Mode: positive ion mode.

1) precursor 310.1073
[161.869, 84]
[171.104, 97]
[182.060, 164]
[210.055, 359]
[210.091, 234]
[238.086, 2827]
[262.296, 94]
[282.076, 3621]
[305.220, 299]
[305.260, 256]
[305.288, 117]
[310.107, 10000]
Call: Ion formula probably C18H16NO4+. tR 4.3 min.
Peak formulas, by exact mass: 182.060 C12H8NO+; 210.055 C13H8NO2+; 210.091 C14H12NO+; 238.086 C15H12NO2+ (loss of C3H4O2); 282.076 C16H12NO4+ (loss of C2H4); 310.107 precursor

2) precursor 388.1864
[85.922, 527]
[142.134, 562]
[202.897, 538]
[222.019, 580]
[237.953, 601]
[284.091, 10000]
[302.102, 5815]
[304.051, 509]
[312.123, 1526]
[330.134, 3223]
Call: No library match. Ranked ion formulas (unconfirmed): C20H26N3O5+ (score 0.55, explains 72%). If right, neutral C20H25N3O5, [M+H]+. If C20H26N3O5+: peaks explained: 330.134 C18H20NO5+, 312.123 C18H18NO4+, 302.102 C16H16NO5+, 284.091 C16H14NO4+, 142.134 C7H16N3+. tR 6.8 min.

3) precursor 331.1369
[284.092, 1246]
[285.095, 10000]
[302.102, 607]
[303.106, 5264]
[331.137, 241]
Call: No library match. Ranked ion formulas (unconfirmed): C19H23O3S+ (score 0.25, explains 75%); C13H24NaO8+ (score 0.17, explains 75%). Losses from the precursor: C2H4 to 303.106, C2H6O to 285.095. tR 6.7 min.

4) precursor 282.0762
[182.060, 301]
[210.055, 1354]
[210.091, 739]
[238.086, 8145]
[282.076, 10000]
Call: Likely formula C16H11NO4 ([M+H]+, ion C16H12NO4+). tR 2.2 min.
Peak formulas, by exact mass: 210.055 C13H8NO2+ (loss of C3H4O2); 210.091 C14H12NO+ (loss of C2O3); 238.086 C15H12NO2+ (loss of CO2); 282.076 precursor

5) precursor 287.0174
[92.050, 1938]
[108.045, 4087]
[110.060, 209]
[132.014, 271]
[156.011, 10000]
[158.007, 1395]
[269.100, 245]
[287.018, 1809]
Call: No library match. No confident formula. Low-mass fragments fit 108.045 C6H6NO+. tR 5.5 min.

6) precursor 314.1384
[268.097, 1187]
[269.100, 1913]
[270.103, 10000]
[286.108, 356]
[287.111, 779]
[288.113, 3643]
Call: Ion formula C18H20NO4+; adduct and structure open. Some main peaks are unassigned, so the spectrum may be mixed. tR 7.6 min.

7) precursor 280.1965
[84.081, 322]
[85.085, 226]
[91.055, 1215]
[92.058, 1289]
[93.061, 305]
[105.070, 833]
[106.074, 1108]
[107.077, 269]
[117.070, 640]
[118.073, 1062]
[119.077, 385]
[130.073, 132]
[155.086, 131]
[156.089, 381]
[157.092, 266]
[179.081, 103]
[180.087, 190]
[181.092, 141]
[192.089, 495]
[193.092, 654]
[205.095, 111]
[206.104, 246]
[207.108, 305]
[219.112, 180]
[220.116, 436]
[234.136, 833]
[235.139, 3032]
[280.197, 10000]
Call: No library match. No confident formula. Losses from the precursor: C2H7N to 235.139. tR 5.9 min.

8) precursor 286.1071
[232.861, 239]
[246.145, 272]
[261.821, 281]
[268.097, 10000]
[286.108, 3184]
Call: Likely formula C16H15NO4 ([M+H]+, ion C16H16NO4+). tR 8.4 min.
Peak formulas, by exact mass: 268.097 C16H14NO3+ (loss of H2O); 286.108 precursor
Chance of each structure for C16H15NO4 [M+H]+: Coumarin 343, O=C(O)c1cc2cc3c4c(c2oc1=O)CCCN4CCC3, p=40%; none of these, p=60%

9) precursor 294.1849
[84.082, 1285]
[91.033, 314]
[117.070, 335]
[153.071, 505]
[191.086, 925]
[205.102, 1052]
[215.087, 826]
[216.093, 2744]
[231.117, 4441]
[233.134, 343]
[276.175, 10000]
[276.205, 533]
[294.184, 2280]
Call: Likely E-10-Hydroxyamitriptyline, CN(C)CCC=C1c2ccccc2CC(O)c2ccccc21 (C20H23NO, [M+H]+). Class: Dibenzocycloheptenes. tR 5.0 min.
Peak formulas, by exact mass: 84.082 C5H10N+; 153.071 C12H9+; 191.086 C15H11+; 205.102 C16H13+ (loss of C4H11NO); 216.093 C17H12+•; 231.117 C18H15+ (loss of C2H9NO); 276.175 C20H22N+ (loss of H2O); 294.184 precursor
Chance of each structure for C20H23NO [M+H]+: E-10-Hydroxyamitriptyline, CN(C)CCC=C1c2ccccc2CC(O)c2ccccc21, p=74%; CN(C)CCCC1(O)C=c2ccccc2=Cc2ccccc21, p=4%; CN(C)CCCC1(O)c2ccccc2C=Cc2ccccc21, p=4%; none of these, p=18%

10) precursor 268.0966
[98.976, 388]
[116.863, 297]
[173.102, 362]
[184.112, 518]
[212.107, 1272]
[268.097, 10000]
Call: Ion formula C16H14NO3+; adduct and structure open. tR 7.3 min.
Peak formulas, by exact mass: 184.112 C13H14N+ (loss of C3O3); 212.107 C14H14NO+ (loss of C2O2); 268.097 precursor
Chance of each structure for C16H15NO4 [M+H-H2O]+: Coumarin 343, O=C(O)c1cc2cc3c4c(c2oc1=O)CCCN4CCC3, p=30%; none of these, p=70%

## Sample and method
Mass spectrometer: Q Exactive
Preparation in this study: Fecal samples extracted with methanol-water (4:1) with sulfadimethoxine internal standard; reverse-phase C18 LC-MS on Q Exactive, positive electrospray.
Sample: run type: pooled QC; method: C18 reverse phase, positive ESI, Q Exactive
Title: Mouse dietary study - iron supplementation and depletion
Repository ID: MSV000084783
